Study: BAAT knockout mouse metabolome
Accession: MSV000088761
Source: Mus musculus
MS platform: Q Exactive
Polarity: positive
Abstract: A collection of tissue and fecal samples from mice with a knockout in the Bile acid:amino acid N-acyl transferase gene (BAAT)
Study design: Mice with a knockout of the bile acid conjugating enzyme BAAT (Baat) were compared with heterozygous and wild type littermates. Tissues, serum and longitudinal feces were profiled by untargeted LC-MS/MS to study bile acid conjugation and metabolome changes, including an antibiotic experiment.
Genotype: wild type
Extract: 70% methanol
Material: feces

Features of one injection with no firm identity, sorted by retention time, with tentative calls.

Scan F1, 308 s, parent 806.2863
strong (>30%): 147.0440 [C9H7O2+]
medium (5-30%): 109.0283 [C6H5O2+] 119.0490 [C8H7O+] 127.0389 [C6H7O3+] 455.1304 169.0498 [C8H9O4+]
weak (<5%): 595.7817 97.0277 [C5H5O2+] 165.9772 589.1595
ID: C38H48NO18+; most likely C38H44O18 as [M+NH4]+. No structure assigned. Likely class: Carboxylic acids and derivatives. Confidence 0.89.

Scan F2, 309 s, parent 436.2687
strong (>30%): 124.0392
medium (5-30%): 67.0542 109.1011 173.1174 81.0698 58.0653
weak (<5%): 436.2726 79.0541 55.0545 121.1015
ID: Candidate ion formulas, none certain: C24H38NO6+ (97% of fragment height). Under C24H38NO6+: peaks explained: 173.1174 C9H17O3+, 109.1011 C8H13+, 81.0698 C6H9+, 67.0542 C5H7+. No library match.

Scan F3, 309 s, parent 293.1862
strong (>30%): 168.1019 [C9H14NO2+] 108.0807 [C7H10N+]
medium (5-30%): 150.0910 [C9H12NO+] 55.0545 [C4H7+] 275.2009 83.0854 [C6H11+] 107.0855 [C8H11+] 81.0698 [C6H9+] 95.0854 [C7H11+] 93.0699 [C7H9+]
ID: Composition C16H25N2O3+; not identified further. A better scan would help confirm this. Confidence 0.94.

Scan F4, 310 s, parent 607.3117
strong (>30%): 180.1018 [C10H14NO2+] 303.1700 [C17H23N2O3+]
medium (5-30%): 124.0756 [C7H10NO+] 482.2271 [C26H32N3O6+] 138.0913 [C8H12NO+]
weak (<5%): 120.0805 [C8H10N+] 164.0700 [C9H10NO2+] 162.0911 91.0659 96.0808
ID: C33H43N4O7+; most likely C33H42N4O7 as [M+H]+. No structure assigned. Likely class: Tetrapyrroles and derivatives. Confidence 0.80.

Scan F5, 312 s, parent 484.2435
strong (>30%): 359.1597 [C19H23N2O5+]
medium (5-30%): 331.1639 [C18H23N2O4+] 271.1432 [C16H19N2O2+] 152.0707 [C8H10NO2+] 180.1017 [C10H14NO2+] 166.0855 [C9H12NO2+] 110.0598 [C6H8NO+] 303.1694 [C17H23N2O3+] 299.1392 [C17H19N2O3+] 198.1151
ID: C26H34N3O6+; most likely C26H33N3O6 as [M+H]+. No structure assigned. Likely class: Tetrapyrroles and derivatives. Confidence 0.87.

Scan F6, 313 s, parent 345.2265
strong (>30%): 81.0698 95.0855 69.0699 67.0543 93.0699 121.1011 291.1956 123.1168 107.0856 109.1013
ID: Neutral losses: 3 H2O to 291.1956. Low-mass fragments fit 123.1168 C9H15+, 121.1011 C9H13+, 109.1013 C8H13+, 107.0856 C8H11+, 95.0855 C7H11+, 93.0699 C7H9+, 81.0698 C6H9+, 69.0699 C5H9+, 67.0543 C5H7+. No confident formula. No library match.

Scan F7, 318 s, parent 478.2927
strong (>30%): 104.1069 [C5H14NO+]
medium (5-30%): 184.0731 [C5H15NO4P+] 86.0963 [C5H12N+] 124.9998 [C2H6O4P+] 60.0810 [C3H10N+]
weak (<5%): 126.0221 81.0697 335.2367 107.0856 478.2922 [C23H45NO7P+ (precursor)]
ID: C23H45NO7P+; most likely C23H44NO7P as [M+H]+. No structure assigned. Likely class: Glycerophospholipids. Confidence 0.85.

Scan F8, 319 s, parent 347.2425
strong (>30%): 293.2107 [C18H29O3+] 275.2003 [C18H27O2+] 81.0698 [C6H9+] 67.0543 [C5H7+] 95.0854 [C7H11+]
medium (5-30%): 93.0698 [C7H9+] 121.1011 [C9H13+] 311.2221 [C18H31O4+] 109.1011 [C8H13+] 79.0542 [C6H7+]
ID: C18H35O6+; most likely C18H34O6 as [M+H]+. No structure assigned. Likely class: Fatty Acyls. Confidence 0.97.
Structure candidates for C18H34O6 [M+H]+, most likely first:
Phloionic acid, O=C(O)CCCCCCCC(O)C(O)CCCCCCCC(=O)O 0.30
not listed 0.70

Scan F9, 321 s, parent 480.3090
strong (>30%): 104.1069 [C5H14NO+]
medium (5-30%): 126.0218 184.0733 [C5H15NO4P+] 86.0963 [C5H12N+] 462.2659 124.9998 [C2H6O4P+] 337.2518 60.0810 [C3H10N+] 81.0698 [C6H9+]
weak (<5%): 319.2414
ID: Probably LPC 15:1, C23H46NO7P, as [M+H]+. Confidence 0.88.

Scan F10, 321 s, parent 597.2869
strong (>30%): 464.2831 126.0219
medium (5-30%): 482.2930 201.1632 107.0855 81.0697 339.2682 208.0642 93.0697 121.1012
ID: Composition C26H49N2O9S2+; not identified further.

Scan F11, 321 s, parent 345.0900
strong (>30%): 228.0475 [C13H10NOS+]
medium (5-30%): 82.0651 [C5H8N+] 345.0908 [C17H17N2O4S+ (precursor)] 274.0531 [C14H12NO3S+] 308.2575 182.0602 [C12H8NO+] 309.2612 81.0697 [C6H9+] 69.0699 [C5H9+] 55.0544 [C4H7+]
ID: C17H17N2O4S+; most likely C17H16N2O4S as [M+H]+. No structure assigned. Confidence 0.80.

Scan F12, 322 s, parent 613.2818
strong (>30%): 462.2665 126.0218 [C2H8NO3S+] 480.2775 337.2520 498.2880
medium (5-30%): 180.1019 [C10H14NO2+] 319.2411 209.1322 227.1429 [C16H19O+] 516.2991 [C26H46NO7S+]
ID: Composition C26H49N2O10S2+; not identified further. Likely class: Steroids and steroid derivatives. Confidence 0.97.

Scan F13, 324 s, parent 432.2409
strong (>30%): 146.0269 [C5H8NO2S+] 100.0215 [C4H6NS+] 432.2381 [C21H38NO6S+ (precursor)]
medium (5-30%): 414.2293 [C21H36NO5S+] 293.2112 [C18H29O3+] 81.0697 [C6H9+] 67.0542 [C5H7+] 109.1008 [C8H13+] 109.0647 [C7H9O+] 79.0543 [C6H7+]
ID: Ion formula probably C21H38NO6S+. A better scan would help confirm this. Confidence 0.70.

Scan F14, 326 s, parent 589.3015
strong (>30%): 464.2175 [C26H30N3O5+] 589.3016 [C33H41N4O6+ (precursor)] 346.1911 [C22H24N3O+] 465.2254 333.1833 [C21H23N3O+•] 348.2065 [C22H26N3O+]
medium (5-30%): 406.2123 [C24H28N3O3+] 318.1596 [C20H20N3O+] 405.2047 299.1408 [C20H17N3+•]
ID: C33H41N4O6+; most likely C33H40N4O6 as [M+H]+. No structure assigned. Likely class: Tetrapyrroles and derivatives. Confidence 0.85.
Structure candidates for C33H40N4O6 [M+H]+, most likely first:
CC=C1C(=CC2=NC(=Cc3[nH]c(CC4NC(=O)C(CC)=C4C)c(C)c3CCC(=O)O)C(CCC(=O)O)=C2C)NC(=O)C1C (in silico) 0.10
not listed 0.90

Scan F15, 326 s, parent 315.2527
strong (>30%): 81.0698 [C6H9+] 203.1277 [C10H19O4+] 279.2316 [C18H31O2+] 121.1012 [C9H13+] 95.0854 [C7H11+] 69.0699 [C5H9+] 67.0543 [C5H7+] 139.1116 [C9H15O+] 93.0699 [C7H9+] 259.1904 [C14H27O4+]
ID: Likely Dibutyl sebacate, CCCCOC(=O)CCCCCCCCC(=O)OCCCC (C18H34O4, [M+H]+). Likely class: Fatty Acyls. Confidence 0.87.
Structure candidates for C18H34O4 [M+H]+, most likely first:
Dibutyl sebacate, CCCCOC(=O)CCCCCCCCC(=O)OCCCC 0.87
not listed 0.13

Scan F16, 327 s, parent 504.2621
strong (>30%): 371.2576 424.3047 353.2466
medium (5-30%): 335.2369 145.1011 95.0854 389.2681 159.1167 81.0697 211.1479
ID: Composition C24H42NO8S+; not identified further.

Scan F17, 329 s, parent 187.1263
strong (>30%): 88.0215 [C3H6NS+]
medium (5-30%): 187.1261 [C9H19N2S+ (precursor)] 83.0855 [C6H11+] 118.9674 119.9751 55.0546 [C4H7+] 134.9623 57.0702 [C4H9+]
weak (<5%): 130.1590 105.0480
ID: Likely 3-cyclohexyl-1,1-dimethylthiourea, CN(C)C(=S)NC1CCCCC1 (C9H18N2S, [M+H]+). Likely class: Thioureas. Confidence 0.74.
Structure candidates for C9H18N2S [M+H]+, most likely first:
3-cyclohexyl-1,1-dimethylthiourea, CN(C)C(=S)NC1CCCCC1 0.74
not listed 0.26

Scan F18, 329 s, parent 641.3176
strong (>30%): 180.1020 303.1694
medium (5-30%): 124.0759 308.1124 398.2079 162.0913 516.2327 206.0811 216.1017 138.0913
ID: Low-mass fragments fit 138.0913 C8H12NO+, 124.0759 C7H10NO+. No confident formula. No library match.

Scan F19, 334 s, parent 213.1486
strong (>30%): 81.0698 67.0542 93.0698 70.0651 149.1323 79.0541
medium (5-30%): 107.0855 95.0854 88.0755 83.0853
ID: Neutral losses: CH2O2 + H2O to 149.1323. Low-mass fragments fit 149.1323 C11H17+, 107.0855 C8H11+, 95.0854 C7H11+, 93.0698 C7H9+, 83.0853 C6H11+, 81.0698 C6H9+, 79.0541 C6H7+, 67.0542 C5H7+. No confident formula. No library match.

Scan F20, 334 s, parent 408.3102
strong (>30%): 355.2626 [C24H35O2+] 373.2731 [C24H37O3+]
medium (5-30%): 119.0854 [C9H11+] 213.1638 [C16H21+] 81.0698 [C6H9+] 159.1167 [C12H15+] 107.0854 [C8H11+] 95.0854 [C7H11+] 105.0698 [C8H9+] 145.1012 [C11H13+]
ID: Tentatively 7alpha-hydroxy-3-oxo-5beta-cholan-24-oate, CC(CCC(=O)O)C1CCC2C3C(O)CC4CC(=O)CCC4(C)C3CCC12C or a related isomer (C24H38O4, [M+NH4]+). Likely class: Steroids and steroid derivatives. Confidence 0.67.
Structure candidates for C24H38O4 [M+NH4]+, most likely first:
Apocholic acid, CC(CCC(=O)O)C1CCC2=C3CCC4CC(O)CCC4(C)C3CC(O)C21C 0.30
7alpha-hydroxy-3-oxo-5beta-cholan-24-oate, CC(CCC(=O)O)C1CCC2C3C(O)CC4CC(=O)CCC4(C)C3CCC12C 0.12
not listed 0.58

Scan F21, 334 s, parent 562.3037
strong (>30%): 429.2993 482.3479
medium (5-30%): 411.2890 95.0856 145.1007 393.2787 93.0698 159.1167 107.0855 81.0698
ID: Ion formula probably C27H48NO9S+.

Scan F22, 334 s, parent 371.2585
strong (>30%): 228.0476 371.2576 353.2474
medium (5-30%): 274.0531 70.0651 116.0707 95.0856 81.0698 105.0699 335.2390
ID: Neutral losses: H2O to 353.2474. Low-mass fragments fit 116.0707 C5H10NO2+, 105.0699 C8H9+, 95.0856 C7H11+, 81.0698 C6H9+, 70.0651 C4H8N+. No confident formula. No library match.

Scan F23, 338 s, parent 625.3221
strong (>30%): 500.2383 [C26H34N3O7+] 625.3202 [C33H45N4O8+ (precursor)]
medium (5-30%): 482.2256 464.2188 [C26H30N3O5+] 607.3123 [C33H43N4O7+] 225.0427 [C13H7NO3+•] 239.0948 [C15H13NO2+•] 55.0545 [C4H7+] 167.0554 346.1898 [C19H26N2O4+•]
ID: Ion formula probably C33H45N4O8+. Confidence 0.69.

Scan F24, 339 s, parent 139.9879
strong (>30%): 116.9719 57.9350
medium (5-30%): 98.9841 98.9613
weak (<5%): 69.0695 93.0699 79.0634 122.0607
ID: Reads as inorganic or metal-containing ion. Confidence 0.80.

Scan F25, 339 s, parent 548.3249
strong (>30%): 397.3096 468.3688 [C27H50NO5+] 415.3190 379.2981
medium (5-30%): 109.1012 [C8H13+] 107.0855 [C8H11+] 81.0700 [C6H9+] 95.0854 [C7H11+] 159.1166 [C12H15+] 145.1011 [C11H13+]
ID: Composition C27H50NO8S+; not identified further. Likely class: Steroids and steroid derivatives. Confidence 1.00.

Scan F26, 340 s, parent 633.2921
strong (>30%): 492.2122 [C27H30N3O6+] 432.1920 [C25H26N3O4+]
medium (5-30%): 573.2694 [C32H37N4O6+] 601.2651 [C33H37N4O7+] 633.2916 [C34H41N4O8+ (precursor)] 414.1800 [C25H24N3O3+] 136.0756 [C8H10NO+] 460.1873 [C26H26N3O5+] 297.1236 [C17H17N2O3+] 122.0603 [C7H8NO+]
ID: C34H41N4O8+; most likely C34H40N4O8 as [M+H]+. No structure assigned. Likely class: Tetrapyrroles and derivatives. Confidence 0.77.
Structure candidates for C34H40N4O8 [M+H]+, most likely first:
C=CC1=C(C)C(CC2=NC(=C3c4[nH]c(CC5NC(=O)C(C)=C5CCO)c(C)c4C(=O)C3C(=O)OC)C(CCC(=O)O)C2C)NC1=O (in silico) 0.15
COC(=O)C1C(=O)c2c([nH]c(Cc3[nH]c(C=O)c(C)c3CCO)c2C)C1=C1N=C(CC2NC(=O)C(C)=C2C)C(C)C1CCC(=O)O (in silico) 0.03
not listed 0.82

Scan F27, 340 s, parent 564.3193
strong (>30%): 413.3048 431.3152
medium (5-30%): 159.1170 [C12H15+] 95.0855 [C7H11+] 145.1011 [C11H13+] 133.1012 [C10H13+] 119.0855 [C9H11+] 81.0699 [C6H9+] 93.0698 [C7H9+] 105.0698 [C8H9+]
ID: C27H50NO9S+; most likely C27H46O9S as [M+NH4]+. No structure assigned. Likely class: Steroids and steroid derivatives. Confidence 0.98.

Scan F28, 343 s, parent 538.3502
strong (>30%): 104.1069 [C5H14NO+]
medium (5-30%): 258.1094 [C8H21NO6P+] 124.9998 [C2H6O4P+] 538.3510 [C26H53NO8P+ (precursor)] 86.0963 [C5H12N+] 184.0731 [C5H15NO4P+] 60.0810 [C3H10N+]
weak (<5%): 520.3071 217.9299 149.0969
ID: Tentatively the lipid LPC 18:1;O (C26H52NO8P, [M+H]+). Confidence 0.63.

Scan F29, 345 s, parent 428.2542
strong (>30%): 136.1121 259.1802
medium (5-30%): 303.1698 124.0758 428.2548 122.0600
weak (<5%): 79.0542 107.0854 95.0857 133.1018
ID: Candidate ion formulas, none certain: C24H34N3O4+ (85% of fragment height). Top candidate: [M+H]+ of C24H33N3O4. Under C24H34N3O4+: assigned ions: 303.1698 C17H23N2O3+, 259.1802 C16H23N2O+, 136.1121 C9H14N+, 124.0758 C7H10NO+, 122.0600 C7H8NO+, 79.0542 C6H7+. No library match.

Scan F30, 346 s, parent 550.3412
strong (>30%): 381.3150 399.3260 417.3359 159.1168 [C12H15+] 107.0854 [C8H11+]
medium (5-30%): 119.0856 [C9H11+] 145.1013 [C11H13+] 239.0945 [C9H19O5S+] 81.0698 [C6H9+] 109.1012 [C8H13+]
ID: Composition C27H52NO8S+; not identified further. Likely class: Steroids and steroid derivatives. Confidence 0.96.
